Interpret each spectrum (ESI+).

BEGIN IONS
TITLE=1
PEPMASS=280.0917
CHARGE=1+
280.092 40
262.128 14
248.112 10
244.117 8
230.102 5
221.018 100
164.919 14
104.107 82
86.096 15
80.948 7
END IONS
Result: Tentatively Glycero-3-phosphocholine, C[N+](C)(C)CCOP(=O)([O-])OCC(O)CO (C8H20NO6P, [M+Na]+). Observed at 1.2 min.
Peaks: 86.096 = C5H12N+; 104.107 = C5H14NO+; 221.018 = C5H11NaO6P+; 280.092 = C8H20NNaO6P+ precursor
Chance of each structure for C8H20NO6P [M+Na]+: Glycero-3-phosphocholine, C[N+](C)(C)CCOP(=O)([O-])OCC(O)CO, p=0.62; beta-glycerylphosphocholine, C[N+](C)(C)CCOP(=O)([O-])OC(CO)CO, p=0.04; none of these, p=0.34

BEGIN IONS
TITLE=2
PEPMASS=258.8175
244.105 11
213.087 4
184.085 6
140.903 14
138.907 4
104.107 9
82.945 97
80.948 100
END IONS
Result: Likely inorganic or metal-containing ion. Observed at 1.2 min.

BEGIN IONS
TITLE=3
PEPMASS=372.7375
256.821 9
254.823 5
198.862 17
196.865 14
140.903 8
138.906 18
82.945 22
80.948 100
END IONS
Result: Likely inorganic or metal-containing ion. Observed at 1.3 min.

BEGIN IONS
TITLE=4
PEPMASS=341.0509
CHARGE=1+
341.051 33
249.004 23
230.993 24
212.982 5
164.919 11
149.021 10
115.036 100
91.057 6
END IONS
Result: Tentatively O=S(=O)(O)CC1OC(OCC(O)CO)C(O)C(O)C1O or a related isomer (C9H18O10S, [M+Na]+). Observed at 1.3 min.
Peaks: 91.057 = C4H11S+; 115.036 = C3H8NaO3+; 249.004 = C6H10NaO7S+; 341.051 = C9H18NaO10S+ precursor
Chance of each structure for C9H18O10S [M+Na]+: O=S(=O)(O)CC1OC(OCC(O)CO)C(O)C(O)C1O, p=0.61; O=S(=O)(O)CC1OC(OC(CO)CO)C(O)C(O)C1O, p=0.13; none of these, p=0.26

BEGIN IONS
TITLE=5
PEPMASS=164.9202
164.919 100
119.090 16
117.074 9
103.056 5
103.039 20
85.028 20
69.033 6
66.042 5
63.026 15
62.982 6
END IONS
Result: Unassigned. Observed at 1.3 min.

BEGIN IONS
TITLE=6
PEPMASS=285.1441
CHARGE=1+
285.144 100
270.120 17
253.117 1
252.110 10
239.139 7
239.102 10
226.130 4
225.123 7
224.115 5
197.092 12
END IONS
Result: Likely Palythene, CC=CNC1=C(OC)C(=NCC(=O)O)CC(O)(CO)C1 (C13H20N2O5, [M+H]+). Observed at 1.3 min.
Peaks: 197.092 = C9H13N2O3+; 224.115 = C11H16N2O3+•; 225.123 = C11H17N2O3+ (piece *N=C1CC(O)(CO)CC(NC=CC)=C1OC); 226.130 = C11H18N2O3+•; 239.102 = C11H15N2O4+; 239.139 = C12H19N2O3+; 252.110 = C12H16N2O4+•; 253.117 = C12H17N2O4+; 270.120 = C12H18N2O5+•; 285.144 = C13H21N2O5+ precursor
Chance of each structure for C13H20N2O5 [M+H]+: Palythene, CC=CNC1=C(OC)C(=NCC(=O)O)CC(O)(CO)C1, p=0.76; none of these, p=0.24

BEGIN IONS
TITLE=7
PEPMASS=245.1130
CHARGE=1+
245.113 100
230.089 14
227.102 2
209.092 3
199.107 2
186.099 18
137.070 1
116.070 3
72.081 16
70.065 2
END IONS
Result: Likely palythine, COC1C(=N)CC(O)(CO)CC1=NCC(=O)O (C10H16N2O5, [M+H]+). Class: Carboxylic acids and derivatives. Observed at 1.4 min.
Peaks: 70.065 = C4H8N+; 72.081 = C4H10N+; 116.070 = C5H10NO2+; 137.070 = C7H9N2O+; 199.107 = C9H15N2O3+; 209.092 = C10H13N2O3+; 227.102 = C10H15N2O4+; 230.089 = C9H14N2O5+•; 245.113 = C10H17N2O5+ precursor
Chance of each structure for C10H16N2O5 [M+H]+: palythine, COC1C(=N)CC(O)(CO)CC1=NCC(=O)O, p=0.84; none of these, p=0.16

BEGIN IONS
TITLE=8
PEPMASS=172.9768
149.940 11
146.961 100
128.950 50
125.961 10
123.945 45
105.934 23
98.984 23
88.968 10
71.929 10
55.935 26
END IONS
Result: Likely inorganic or metal-containing ion. Observed at 1.4 min.

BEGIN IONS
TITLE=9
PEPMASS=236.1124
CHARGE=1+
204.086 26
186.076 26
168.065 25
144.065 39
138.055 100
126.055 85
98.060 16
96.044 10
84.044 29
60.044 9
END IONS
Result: [M+H]+ of C9H17NO6; probably Methyl 2-acetamido-2-deoxy-glucopyranoside, COC1OC(CO)C(O)C(O)C1NC(C)=O or a near isomer. Observed at 1.5 min.
Peaks: 60.044 = C2H6NO+; 84.044 = C4H6NO+; 96.044 = C5H6NO+; 98.060 = C5H8NO+; 126.055 = C6H8NO2+; 138.055 = C7H8NO2+; 144.065 = C6H10NO3+; 168.065 = C8H10NO3+; 186.076 = C8H12NO4+; 204.086 = C8H14NO5+

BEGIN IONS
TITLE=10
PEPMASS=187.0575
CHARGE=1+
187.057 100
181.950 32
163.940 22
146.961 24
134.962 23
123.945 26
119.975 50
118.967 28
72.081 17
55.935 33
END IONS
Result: Tentative composition C6H12NaO5+. Some main peaks are unassigned, so the spectrum may be mixed. Observed at 1.5 min.

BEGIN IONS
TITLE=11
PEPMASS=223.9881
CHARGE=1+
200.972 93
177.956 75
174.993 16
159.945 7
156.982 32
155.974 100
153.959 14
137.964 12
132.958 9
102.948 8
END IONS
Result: Likely inorganic or metal-containing ion. Observed at 1.5 min.

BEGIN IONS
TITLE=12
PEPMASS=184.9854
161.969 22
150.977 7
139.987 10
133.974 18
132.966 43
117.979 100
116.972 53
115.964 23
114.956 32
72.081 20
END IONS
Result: Likely inorganic or metal-containing ion. Observed at 1.5 min.

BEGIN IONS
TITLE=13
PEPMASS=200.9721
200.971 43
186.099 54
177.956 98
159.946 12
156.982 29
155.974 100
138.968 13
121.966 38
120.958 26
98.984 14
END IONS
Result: Likely inorganic or metal-containing ion. Observed at 1.6 min.

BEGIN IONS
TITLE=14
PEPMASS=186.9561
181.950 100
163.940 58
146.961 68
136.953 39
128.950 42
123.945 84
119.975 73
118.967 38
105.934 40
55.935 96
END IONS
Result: Likely inorganic or metal-containing ion. Observed at 1.6 min.

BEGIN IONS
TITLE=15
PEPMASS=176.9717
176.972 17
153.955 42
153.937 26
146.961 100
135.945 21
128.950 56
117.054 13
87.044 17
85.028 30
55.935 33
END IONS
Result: Likely inorganic or metal-containing ion. Observed at 1.6 min.

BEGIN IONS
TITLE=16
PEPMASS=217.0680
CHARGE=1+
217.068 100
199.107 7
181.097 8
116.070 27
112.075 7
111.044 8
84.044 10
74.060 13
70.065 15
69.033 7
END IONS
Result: Low-mass fragments fit 112.075 C6H10NO+, 84.044 C4H6NO+, 74.060 C3H8NO+, 70.065 C4H8N+. Observed at 1.6 min.

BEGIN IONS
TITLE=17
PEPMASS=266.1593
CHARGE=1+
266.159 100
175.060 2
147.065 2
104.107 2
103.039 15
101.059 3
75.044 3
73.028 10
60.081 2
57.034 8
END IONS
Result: Tentative composition C11H24NO6+. This scan alone may not settle the call. Observed at 1.6 min.
Peaks: 57.034 = C3H5O+; 60.081 = C3H10N+; 73.028 = C3H5O2+; 75.044 = C3H7O2+; 101.059 = C5H9O2+; 103.039 = C4H7O3+; 104.107 = C5H14NO+; 147.065 = C6H11O4+; 266.159 = C11H24NO6+ precursor

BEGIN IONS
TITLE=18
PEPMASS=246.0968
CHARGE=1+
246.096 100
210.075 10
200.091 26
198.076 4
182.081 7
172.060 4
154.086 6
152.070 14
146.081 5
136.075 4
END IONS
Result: Tentatively Mycosporine glycine, COC1=C(NCC(=O)O)CC(O)(CO)CC1=O (C10H15NO6, [M+H]+). Class: Carboxylic acids and derivatives. Observed at 1.6 min.
Peaks: 136.075 = C8H10NO+; 146.081 = C6H12NO3+; 152.070 = C8H10NO2+; 154.086 = C8H12NO2+; 172.060 = C7H10NO4+; 182.081 = C9H12NO3+; 198.076 = C9H12NO4+; 200.091 = C9H14NO4+; 210.075 = C10H12NO4+; 246.096 = C10H16NO6+ precursor
Chance of each structure for C10H15NO6 [M+H]+: Mycosporine glycine, COC1=C(NCC(=O)O)CC(O)(CO)CC1=O, p=0.53; none of these, p=0.47

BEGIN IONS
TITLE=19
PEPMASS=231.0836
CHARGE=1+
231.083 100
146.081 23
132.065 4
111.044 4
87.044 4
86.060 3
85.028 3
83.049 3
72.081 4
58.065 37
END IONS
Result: Tentative composition C8H16NaO6+. Observed at 1.7 min.

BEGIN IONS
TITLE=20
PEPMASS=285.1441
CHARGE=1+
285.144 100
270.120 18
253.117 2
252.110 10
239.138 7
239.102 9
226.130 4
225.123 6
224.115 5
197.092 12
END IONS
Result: Likely Palythene, CC=CNC1=C(OC)C(=NCC(=O)O)CC(O)(CO)C1 (C13H20N2O5, [M+H]+). Observed at 1.7 min.
Peaks: 197.092 = C9H13N2O3+; 224.115 = C11H16N2O3+•; 225.123 = C11H17N2O3+ (piece *N=C1CC(O)(CO)CC(NC=CC)=C1OC); 226.130 = C11H18N2O3+•; 239.102 = C11H15N2O4+; 239.138 = C12H19N2O3+; 252.110 = C12H16N2O4+•; 253.117 = C12H17N2O4+; 270.120 = C12H18N2O5+•; 285.144 = C13H21N2O5+ precursor
Chance of each structure for C13H20N2O5 [M+H]+: Palythene, CC=CNC1=C(OC)C(=NCC(=O)O)CC(O)(CO)C1, p=0.76; none of these, p=0.24

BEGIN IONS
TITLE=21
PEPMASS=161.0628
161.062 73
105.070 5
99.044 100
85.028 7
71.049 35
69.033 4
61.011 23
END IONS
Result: Tentative composition C7H13O2S+. Observed at 1.7 min.
Peaks: 61.011 = C2H5S+; 69.033 = C4H5O+; 71.049 = C4H7O+; 85.028 = C4H5O2+; 99.044 = C5H7O2+; 161.062 = C7H13O2S+ precursor
Chance of each structure for C7H13O2S [M]+: [(E)-4-methoxy-4-oxobut-2-enyl]-dimethylsulfanium, COC(=O)C=CC[S+](C)C, p=0.10; C=C(C[S+](C)C)C(=O)OC (in silico), p=0.05; CC(=O)C(=O)CC[S+](C)C (in silico), p=0.04; none of these, p=0.81

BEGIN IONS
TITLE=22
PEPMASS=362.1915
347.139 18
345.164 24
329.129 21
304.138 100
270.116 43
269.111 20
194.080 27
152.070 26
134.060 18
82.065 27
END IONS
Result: Tentative composition C15H28N3O7+. Observed at 1.7 min.
Peaks: 82.065 = C5H8N+; 134.060 = C8H8NO+; 152.070 = C8H10NO2+; 194.080 = C10H12NO3+; 304.138 = C13H22NO7+; 345.164 = C15H25N2O7+

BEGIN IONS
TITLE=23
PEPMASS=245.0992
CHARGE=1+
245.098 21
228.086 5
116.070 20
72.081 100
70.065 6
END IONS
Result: Tentative composition C9H18NaO6+. This ion alone may not settle the call. Some main peaks are unassigned, so the spectrum may be mixed. Observed at 1.8 min.

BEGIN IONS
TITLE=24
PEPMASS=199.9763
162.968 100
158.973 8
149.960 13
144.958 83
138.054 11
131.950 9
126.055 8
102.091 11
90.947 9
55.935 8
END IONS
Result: Likely inorganic or metal-containing ion. Observed at 1.8 min.

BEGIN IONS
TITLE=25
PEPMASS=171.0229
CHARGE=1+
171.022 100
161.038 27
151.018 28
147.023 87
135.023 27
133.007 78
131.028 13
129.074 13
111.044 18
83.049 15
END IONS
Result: Neutral losses: HF to 151.018. Low-mass fragments fit 111.044 C6H7O2+, 83.049 C5H7O+. Observed at 1.8 min.

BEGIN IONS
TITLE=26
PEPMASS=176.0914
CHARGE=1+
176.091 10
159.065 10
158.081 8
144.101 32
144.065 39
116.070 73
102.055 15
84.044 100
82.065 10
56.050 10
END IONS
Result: Tentatively dimethyl 2-aminopentanedioate, COC(=O)CCC(N)C(=O)OC (C7H13NO4, [M+H]+). Class: Carboxylic acids and derivatives. Observed at 1.8 min.
Peaks: 56.050 = C3H6N+; 82.065 = C5H8N+; 84.044 = C4H6NO+; 102.055 = C4H8NO2+; 116.070 = C5H10NO2+; 144.065 = C6H10NO3+; 158.081 = C7H12NO3+; 159.065 = C7H11O4+; 176.091 = C7H14NO4+ precursor
Chance of each structure for C7H13NO4 [M+H]+: dimethyl 2-aminopentanedioate, COC(=O)CCC(N)C(=O)OC, p=0.68; none of these, p=0.32

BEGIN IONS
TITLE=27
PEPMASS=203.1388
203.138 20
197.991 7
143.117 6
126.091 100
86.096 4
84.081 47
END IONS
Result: Ion C9H19N2O3+, likely [M+H]+ of C9H18N2O3; structure open. Observed at 1.9 min.
Peaks: 84.081 = C5H10N+; 86.096 = C5H12N+; 126.091 = C7H12NO+; 143.117 = C7H15N2O+; 203.138 = C9H19N2O3+ precursor

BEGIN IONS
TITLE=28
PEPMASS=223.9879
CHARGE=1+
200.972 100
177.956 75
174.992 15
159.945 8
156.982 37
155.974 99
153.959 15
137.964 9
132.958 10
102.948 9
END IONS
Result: Likely inorganic or metal-containing ion. Observed at 2.0 min.

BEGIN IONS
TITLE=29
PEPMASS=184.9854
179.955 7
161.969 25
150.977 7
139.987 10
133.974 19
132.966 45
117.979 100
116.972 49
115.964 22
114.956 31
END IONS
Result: Likely inorganic or metal-containing ion. Observed at 2.0 min.

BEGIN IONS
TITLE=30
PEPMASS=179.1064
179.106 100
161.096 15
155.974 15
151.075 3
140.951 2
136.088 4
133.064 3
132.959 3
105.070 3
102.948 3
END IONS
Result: Ion C11H15O2+, likely [M+H]+ of C11H14O2; structure open. Observed at 2.0 min.
Peaks: 105.070 = C8H9+; 133.064 = C9H9O+; 136.088 = C9H12O+•; 151.075 = C9H11O2+; 161.096 = C11H13O+; 179.106 = C11H15O2+ precursor
Chance of each structure for C11H14O2 [M+H]+: 5-phenylvaleric acid, O=C(O)CCCCc1ccccc1, p=0.25; 4,7a-dimethyl-2,3,6,7-tetrahydroindene-1,5-dione, CC1=C2CCC(=O)C2(C)CCC1=O, p=0.15; 3,3a-dimethyl-3,5,6,7-tetrahydroindene-2,4-dione, CC1C(=O)C=C2CCCC(=O)C21C, p=0.11; 1,3-dimethyl-4-oxatricyclo[4.3.1.03,7]dec-8-en-2-one, CC12C=CC3C(COC3(C)C1=O)C2, p=0.06; none of these, p=0.43

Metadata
Source given for the study: environmental samples
Study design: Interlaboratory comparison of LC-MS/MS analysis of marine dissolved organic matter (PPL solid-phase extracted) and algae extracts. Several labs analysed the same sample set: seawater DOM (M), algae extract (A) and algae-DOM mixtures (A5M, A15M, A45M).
Method: laboratory 16
Extract: PPL solid-phase extraction
Material: algae extract 15% in marine DOM
Project: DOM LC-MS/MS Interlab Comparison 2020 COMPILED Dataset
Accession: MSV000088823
